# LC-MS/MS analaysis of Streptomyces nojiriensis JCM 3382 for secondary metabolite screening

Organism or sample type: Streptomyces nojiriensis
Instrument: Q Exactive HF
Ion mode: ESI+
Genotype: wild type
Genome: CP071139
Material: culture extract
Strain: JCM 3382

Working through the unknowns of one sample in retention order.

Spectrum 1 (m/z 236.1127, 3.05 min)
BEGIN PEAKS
236.1127  100 = precursor
234.0973  27
219.0436  25
218.1029  33 = C9H16NO5+ loss of H2O
216.0867  42
188.0920  30 = C8H14NO4+ loss of CH4O2
174.0913  50
174.0760  30 = C7H12NO4+ loss of C2H6O2
171.0762  23
164.0922  22 = C6H14NO4+ loss of C3H4O2
146.0963  30
139.0866  45
121.0765  33
72.0452  24 = C3H6NO+ loss of C6H12O5
END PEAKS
Best ion formula, uncertain: C9H18NO6+. Estimated probability 0.57.

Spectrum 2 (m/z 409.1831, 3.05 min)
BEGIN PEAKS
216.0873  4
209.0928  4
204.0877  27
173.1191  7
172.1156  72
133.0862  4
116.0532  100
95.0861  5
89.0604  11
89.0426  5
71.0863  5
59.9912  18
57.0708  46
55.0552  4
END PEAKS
By mass alone: 95.0861 C7H11+, 89.0604 C4H9O2+.

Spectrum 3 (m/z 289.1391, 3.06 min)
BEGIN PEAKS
289.1395  100 = precursor
272.1351  5
271.1288  42
253.1184  17 = C12H17N2O4+ loss of 2 H2O
235.1078  15 = C12H15N2O3+ loss of 3 H2O
217.0973  16 = C12H13N2O2+ loss of H8O4
211.1078  10 = C10H15N2O3+ loss of C2H6O3
193.0975  8 = C10H13N2O2+ loss of C2H8O4
189.1022  5 = C11H13N2O+ loss of CH8O5
181.0973  7 = C9H13N2O2+ loss of C3H8O4
175.0866  9 = C10H11N2O+ loss of C2H10O5
174.0388  11
163.0866  5 = C9H11N2O+ loss of C3H10O5
127.0392  5 = C6H7O3+ loss of C6H14N2O3
END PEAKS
Ion C12H21N2O6+, likely [M+H]+ of C12H20N2O6; structure open. Class: Diazines. Estimated probability 0.96.
Chance of each structure for C12H20N2O6 [M+H]+: 4-[6-(2,3,4-trihydroxybutyl)pyrazin-2-yl]butane-1,2,3-triol, OCC(O)C(O)Cc1cncc(CC(O)C(O)CO)n1: 13% | 1-[5-(3,4-dihydroxybutyl)pyrazin-2-yl]butane-1,2,3,4-tetrol, OCC(O)CCc1cnc(C(O)C(O)C(O)CO)cn1: 9% | 4-[5-(2,3,4-trihydroxybutyl)pyrazin-2-yl]butane-1,2,3-triol, OCC(O)C(O)Cc1cnc(CC(O)C(O)CO)cn1 (in silico): 6% | 1-[5-(4,4-dihydroxybutyl)pyrazin-2-yl]butane-1,2,3,4-tetrol, OCC(O)C(O)C(O)c1cnc(CCCC(O)O)cn1: 3% | none of these: 69%

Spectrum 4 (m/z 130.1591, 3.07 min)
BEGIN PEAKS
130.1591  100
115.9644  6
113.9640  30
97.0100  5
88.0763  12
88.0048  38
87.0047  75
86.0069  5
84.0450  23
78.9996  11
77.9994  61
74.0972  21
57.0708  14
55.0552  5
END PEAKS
Best ion formula, uncertain: C8H20N+. A better scan would help confirm this. Much of the strong signal is not assigned to this ion.

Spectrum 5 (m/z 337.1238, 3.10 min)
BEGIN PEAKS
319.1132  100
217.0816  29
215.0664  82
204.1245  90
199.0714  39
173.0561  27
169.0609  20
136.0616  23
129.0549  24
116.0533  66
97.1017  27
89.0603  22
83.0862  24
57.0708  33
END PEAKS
Mass differences fit H2O to 319.1132. By mass alone: 173.0561 C6H9N2O4+, 169.0609 C7H9N2O3+, 129.0549 C6H9O3+, 97.1017 C7H13+, 89.0603 C4H9O2+, 83.0862 C6H11+. Commonly read as 89.0603 (polyethylene glycol unit), though other structures fit.

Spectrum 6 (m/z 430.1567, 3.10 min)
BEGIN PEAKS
299.1161  14
298.1146  100 = C10H20NO9+ loss of C6H4N4
296.0986  8 = C10H18NO9+ loss of C6H6N4
280.1048  12 = C11H14N5O4+ loss of C5H10O5
255.1338  20 = C10H17N5O3+•
189.1234  6 = C8H17N2O3+
178.0729  7 = C7H8N5O+
152.0567  11
137.0459  25
136.0619  57
126.0915  20 = C7H12NO+
89.0605  7 = C4H9O2+
87.0447  6 = C4H7O2+
84.0814  6 = C5H10N+
END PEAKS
Best ion formula, uncertain: C16H24N5O9+. Estimated probability 0.59.

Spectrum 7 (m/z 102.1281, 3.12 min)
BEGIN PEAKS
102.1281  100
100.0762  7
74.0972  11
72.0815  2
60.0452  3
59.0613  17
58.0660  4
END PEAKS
Ion C6H16N+, likely [M+H]+ of C6H15N; structure open.

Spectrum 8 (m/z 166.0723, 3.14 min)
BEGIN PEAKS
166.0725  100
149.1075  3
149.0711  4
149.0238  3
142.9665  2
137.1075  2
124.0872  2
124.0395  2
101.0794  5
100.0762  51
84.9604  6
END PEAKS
Best ion formula, uncertain: C6H8N5O+. This spectrum alone may not be enough to confirm it.

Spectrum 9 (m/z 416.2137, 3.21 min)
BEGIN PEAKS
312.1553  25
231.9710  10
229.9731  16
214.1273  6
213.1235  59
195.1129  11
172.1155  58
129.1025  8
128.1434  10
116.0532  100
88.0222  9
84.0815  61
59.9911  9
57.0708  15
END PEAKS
By mass alone: 129.1025 C6H13N2O+, 128.1434 C8H18N+, 84.0815 C5H10N+. Commonly read as 84.0815 (lysine or pipecolate immonium), though other structures fit.

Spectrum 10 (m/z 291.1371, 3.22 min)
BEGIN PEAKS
291.1375  81 = precursor
289.1396  18
271.1286  10
228.1442  17
227.1392  100 = C11H19N2O3+ loss of CH4OS
191.0382  6 = C7H11O4S+ loss of C5H12N2
189.0695  13 = C7H13N2O2S+ loss of C5H10O2
184.0971  40 = C9H14NO3+ loss of C3H9NOS
174.0392  7
161.0600  7 = C10H9O2+ loss of C2H14N2O2S
142.0862  8 = C7H12NO2+ loss of C5H11NO2S
125.0711  26 = C6H9N2O+ loss of C6H14O3S
97.0289  8 = C5H5O2+ loss of C7H18N2O2S
85.0291  10 = C4H5O2+
END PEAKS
Best ion formula, uncertain: C12H23N2O4S+. Estimated probability 0.65.

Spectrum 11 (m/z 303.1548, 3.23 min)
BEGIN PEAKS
303.1545  100 = precursor
285.1442  34
267.1339  11
249.1237  15 = C13H17N2O3+ loss of 3 H2O
231.1132  8 = C13H15N2O2+ loss of H8O4
225.1234  9 = C11H17N2O3+ loss of C2H6O3
207.1133  6 = C11H15N2O2+ loss of C2H8O4
195.1128  6 = C10H15N2O2+ loss of C3H8O4
170.0674  15 = C4H12NO6+ loss of C9H11N
152.0567  11 = C4H10NO5+ loss of C9H13NO
142.0725  11
113.0601  20 = C6H9O2+ loss of C7H14N2O4
85.0654  8 = C5H9O+
67.0550  14 = C5H7+
END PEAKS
Ion C13H23N2O6+, likely [M+H]+ of C13H22N2O6; structure open. Estimated probability 0.77.

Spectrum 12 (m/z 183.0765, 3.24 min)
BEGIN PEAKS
183.0756  53 = precursor
166.0501  32 = C8H8NO3+ loss of NH3
165.0662  21 = C8H9N2O2+ loss of H2O
164.0920  33
156.0873  36
156.0761  15
141.9588  25
139.0503  100 = C6H7N2O2+ loss of C2H4O
115.0870  20
113.9641  30
111.0557  25 = C5H7N2O+ loss of C3H4O2
86.0607  20 = C4H8NO+ loss of C4H3NO2
72.9379  21
69.0344  18 = C4H5O+ loss of C4H6N2O2
END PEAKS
Ion C8H11N2O3+, likely [M+H]+ of C8H10N2O3; structure open. Estimated probability 0.81.

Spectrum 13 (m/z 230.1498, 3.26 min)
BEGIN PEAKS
230.1507  10 = precursor
197.0556  9
188.1394  18 = C8H18N3O2+ loss of C2H2O
171.1130  13 = C8H15N2O2+ loss of C2H5NO
168.0656  26
144.0326  12
117.1026  72 = C5H13N2O+ loss of C5H7NO2
114.0553  35 = C5H8NO2+ loss of C5H12N2O
101.0797  6
100.0762  100 = C5H10NO+ loss of C5H10N2O2
95.0862  8 = C7H11+ loss of C3H9N3O3
84.0451  9 = C4H6NO+ loss of C6H14N2O2
72.0814  6 = C4H10N+ loss of C6H10N2O3
72.0451  6 = C3H6NO+ loss of C7H14N2O2
END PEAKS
Ion C10H20N3O3+, likely [M+H]+ of C10H19N3O3; structure open. Class: Carboxylic acids and derivatives. Estimated probability 0.82.

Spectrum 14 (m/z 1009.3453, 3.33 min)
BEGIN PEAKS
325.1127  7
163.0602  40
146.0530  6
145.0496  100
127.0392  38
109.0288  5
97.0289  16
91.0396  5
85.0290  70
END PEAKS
By mass alone: 127.0392 C6H7O3+, 97.0289 C5H5O2+, 85.0290 C4H5O2+.

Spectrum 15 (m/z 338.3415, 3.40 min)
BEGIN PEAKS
222.0982  39
178.0714  50
176.0568  46
160.0604  41
135.1170  38 = C10H15+
116.0532  100
111.1173  42 = C8H15+
97.1017  70 = C7H13+
95.0861  55 = C7H11+
83.0863  70 = C6H11+
81.0706  39 = C6H9+
71.0864  41 = C5H11+
69.0707  55 = C5H9+
57.0708  70 = C4H9+
END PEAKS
Composition C22H44NO+; not identified further. Estimated probability 0.92.

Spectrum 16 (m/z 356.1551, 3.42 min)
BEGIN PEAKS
303.1195  7
204.0870  40 = C8H14NO5+ loss of C5H12O5
186.0768  8 = C8H12NO4+ loss of C5H14O6
182.1026  18 = C6H16NO5+ loss of C7H10O5
172.1156  8
168.0657  16 = C8H10NO3+ loss of C5H16O7
164.0920  19 = C6H14NO4+ loss of C7H12O6
144.0657  8 = C6H10NO3+
138.0551  33 = C7H8NO2+
126.0553  100 = C6H8NO2+
116.0532  23
103.0758  15 = C5H11O2+
84.0450  13 = C4H6NO+
57.0708  18 = C4H9+
END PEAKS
Ion C13H26NO10+, likely [M+H]+ of C13H25NO10; structure open. Class: Organooxygen compounds. Estimated probability 0.83.
Chance of each structure for C13H25NO10 [M+H]+: 4-O-(2-acetamido-2-deoxy-glucopyranosyl)-ribitol, CC(=O)NC1C(OC(CO)C(O)C(O)CO)OC(CO)C(O)C1O: 38% | CC(=O)NC1C(O)OC(CO)C(OCOC(CO)C(O)CO)C1O: 10% | none of these: 52%

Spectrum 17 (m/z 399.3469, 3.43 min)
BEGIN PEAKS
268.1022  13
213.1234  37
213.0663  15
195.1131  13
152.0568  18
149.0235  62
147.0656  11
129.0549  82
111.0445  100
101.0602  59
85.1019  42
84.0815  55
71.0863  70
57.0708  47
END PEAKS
By mass alone: 149.0235 C8H5O3+, 147.0656 C6H11O4+, 129.0549 C6H9O3+, 111.0445 C6H7O2+, 101.0602 C5H9O2+, 85.1019 C6H13+, 84.0815 C5H10N+. Commonly read as 149.0235 (phthalate), 84.0815 (lysine or pipecolate immonium), though other structures fit.

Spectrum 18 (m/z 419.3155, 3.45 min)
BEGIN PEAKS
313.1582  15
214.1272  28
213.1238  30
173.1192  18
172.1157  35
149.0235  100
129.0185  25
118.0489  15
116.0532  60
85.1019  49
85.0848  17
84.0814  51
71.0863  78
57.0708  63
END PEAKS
By mass alone: 149.0235 C8H5O3+, 129.0185 C5H5O4+, 85.1019 C6H13+, 84.0814 C5H10N+. Commonly read as 149.0235 (phthalate), 84.0814 (lysine or pipecolate immonium), though other structures fit.

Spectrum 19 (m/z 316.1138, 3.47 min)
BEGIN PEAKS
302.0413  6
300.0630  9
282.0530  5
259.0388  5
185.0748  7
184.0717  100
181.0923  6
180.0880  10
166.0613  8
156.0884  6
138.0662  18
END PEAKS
Mass differences fit C5H8O4 to 184.0717. By mass alone: 166.0613 C7H8N3O2+, 138.0662 C6H8N3O+.

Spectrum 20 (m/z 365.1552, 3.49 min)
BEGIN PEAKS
365.1516  22
347.1454  100 = C14H23N2O8+ loss of H2O
204.0868  55 = C8H14NO5+ loss of C6H11NO4
186.0761  18 = C8H12NO4+ loss of C6H13NO5
168.0656  26 = C8H10NO3+ loss of C6H15NO6
138.0551  40 = C7H8NO2+
128.1073  21 = C7H14NO+
127.0392  15 = C6H7O3+
126.0553  34 = C6H8NO2+
116.0534  23
97.0291  15 = C5H5O2+
89.0603  17 = C4H9O2+
86.0971  13 = C5H12N+
85.0290  27 = C4H5O2+
END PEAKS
Ion C14H25N2O9+, likely [M+H]+ of C14H24N2O9; structure open. Estimated probability 0.83.

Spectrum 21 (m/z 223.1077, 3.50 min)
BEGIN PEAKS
223.1078  100 = precursor
205.0972  5 = C11H13N2O2+ loss of H2O
164.0569  8
151.0587  7
150.0551  80 = C8H8NO2+ loss of C3H7NO
END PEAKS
Best ion formula, uncertain: C11H15N2O3+. This spectrum alone may not be enough to confirm it. Estimated probability 0.84.

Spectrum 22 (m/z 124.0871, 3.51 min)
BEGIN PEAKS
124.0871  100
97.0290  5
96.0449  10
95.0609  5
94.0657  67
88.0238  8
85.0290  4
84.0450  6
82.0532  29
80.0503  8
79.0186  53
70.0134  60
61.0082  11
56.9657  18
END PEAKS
Best ion formula, uncertain: C6H10N3+. This spectrum alone may not be enough to confirm it.

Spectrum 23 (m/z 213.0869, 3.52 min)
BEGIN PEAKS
213.0871  23 = precursor
195.0766  24 = C9H11N2O3+ loss of H2O
195.0327  20
185.0711  26
168.0655  76 = C8H10NO3+ loss of CH3NO
153.0657  14 = C7H9N2O2+ loss of C2H4O2
150.0550  25 = C8H8NO2+ loss of CH5NO2
131.0338  11 = C5H7O4+ loss of C4H6N2
122.0602  19 = C7H8NO+ loss of C2H5NO3
113.0237  100 = C5H5O3+ loss of C4H8N2O
103.0393  17 = C4H7O3+ loss of C5H6N2O
85.0290  50 = C4H5O2+ loss of C5H8N2O2
84.0451  23 = C4H6NO+ loss of C5H7NO3
65.0064  26
END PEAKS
Ion C9H13N2O4+, likely [M+H]+ of C9H12N2O4; structure open. Estimated probability 0.72.

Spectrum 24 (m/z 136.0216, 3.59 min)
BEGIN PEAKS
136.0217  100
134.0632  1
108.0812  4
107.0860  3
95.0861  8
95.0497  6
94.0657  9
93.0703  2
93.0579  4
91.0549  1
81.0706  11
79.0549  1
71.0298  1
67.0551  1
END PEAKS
Best ion formula, uncertain: C7H6NS+. This spectrum alone may not be enough to confirm it.

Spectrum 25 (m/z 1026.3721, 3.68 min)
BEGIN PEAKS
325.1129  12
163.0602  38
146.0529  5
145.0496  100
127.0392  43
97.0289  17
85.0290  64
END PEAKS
By mass alone: 127.0392 C6H7O3+, 97.0289 C5H5O2+, 85.0290 C4H5O2+.

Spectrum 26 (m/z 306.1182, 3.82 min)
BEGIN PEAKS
306.1176  51 = precursor
288.1072  25
260.1128  65 = C11H18NO6+ loss of CH2O2
242.1024  31 = C11H16NO5+ loss of CH2O2 + H2O
232.1179  43 = C10H18NO5+ loss of C2H2O3
214.1075  100 = C10H16NO4+ loss of C2H4O4
202.0714  20 = C8H12NO5+ loss of C4H8O3
196.0968  15 = C10H14NO3+ loss of C2H6O5
156.0656  20 = C7H10NO3+ loss of C5H10O5
129.0548  43 = C6H9O3+ loss of C6H11NO5
111.0444  23 = C6H7O2+ loss of C6H13NO6
110.0604  17 = C6H8NO+ loss of C6H12O7
86.0606  20 = C4H8NO+
69.0343  19 = C4H5O+
END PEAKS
Ion C12H20NO8+, likely [M+H]+ of C12H19NO8; structure open. Estimated probability 0.82.

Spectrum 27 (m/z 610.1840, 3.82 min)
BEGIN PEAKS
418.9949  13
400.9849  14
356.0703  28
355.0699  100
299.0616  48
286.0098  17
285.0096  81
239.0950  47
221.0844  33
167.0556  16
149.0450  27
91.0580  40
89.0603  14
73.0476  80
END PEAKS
By mass alone: 149.0450 C5H9O5+, 89.0603 C4H9O2+.

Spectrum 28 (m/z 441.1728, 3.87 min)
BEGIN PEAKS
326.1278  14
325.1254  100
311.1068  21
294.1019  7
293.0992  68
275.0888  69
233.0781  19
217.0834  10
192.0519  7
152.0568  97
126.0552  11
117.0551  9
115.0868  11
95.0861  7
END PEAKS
Best ion formula, uncertain: C19H30NaO10+. This spectrum alone may not be enough to confirm it.

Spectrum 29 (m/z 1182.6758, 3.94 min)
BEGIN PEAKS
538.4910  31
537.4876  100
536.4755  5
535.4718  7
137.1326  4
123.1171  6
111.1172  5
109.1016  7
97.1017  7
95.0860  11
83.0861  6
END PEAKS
By mass alone: 123.1171 C9H15+, 111.1172 C8H15+, 109.1016 C8H13+, 97.1017 C7H13+, 95.0860 C7H11+, 83.0861 C6H11+.
